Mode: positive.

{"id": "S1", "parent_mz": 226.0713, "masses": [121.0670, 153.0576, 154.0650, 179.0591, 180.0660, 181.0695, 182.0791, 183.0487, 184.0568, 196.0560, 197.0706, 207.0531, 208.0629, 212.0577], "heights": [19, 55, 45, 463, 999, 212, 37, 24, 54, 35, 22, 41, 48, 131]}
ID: [M+H]+ of C13H8N2O2, probably phenazine-1-carboxylic acid, O=C(O)c1cccc2nc3ccccc3nc12. The selected precursor is its M+1 isotope peak. Confidence 0.79. Retention time: 227 s.

{"id": "S2", "parent_mz": 602.2612, "masses": [116.0724, 153.0624, 167.0747, 209.0907, 215.0871, 217.1303, 218.1386, 245.1257, 275.1073, 312.1451, 340.1342, 343.1300, 360.1884, 391.1391], "heights": [92, 65, 87, 79, 177, 999, 228, 234, 55, 82, 408, 67, 241, 77], "ann": ["C5H10NO2+", "", "C6H15O3S+", "", "", "C8H17N4O3+", "", "", "", "", "", "", "", ""]}
ID: Ion C29H40N5O7S+, likely [M+H]+ of C29H39N5O7S; structure open. A better scan would help confirm this. Confidence 0.70. Retention time: 178 s.
Ranked candidates for C29H39N5O7S [M+H]+: CSCCC(NC(=O)C1CCC(=O)N1)C(=O)N1CCCC1C(=O)NC(Cc1ccccc1)C(=O)N1CCCC1C(=O)O (in silico) (0.14); something else (0.86)

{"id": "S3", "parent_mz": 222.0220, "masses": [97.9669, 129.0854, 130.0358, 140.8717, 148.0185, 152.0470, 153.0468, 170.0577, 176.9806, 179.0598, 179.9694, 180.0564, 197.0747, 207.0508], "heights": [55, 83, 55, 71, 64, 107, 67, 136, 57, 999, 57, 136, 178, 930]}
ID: Reads as calcium adduct ion (CaC6H14O4S+). Confidence 0.57. Retention time: 201 s.

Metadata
Species: Pseudomonas aeruginosa
Instrument: microTOF LC
Extract: ethyl acetate/methanol
Genotype: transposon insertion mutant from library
Strain: PA14
Project: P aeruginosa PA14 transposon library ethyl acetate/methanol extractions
Tags: proteomics
Repository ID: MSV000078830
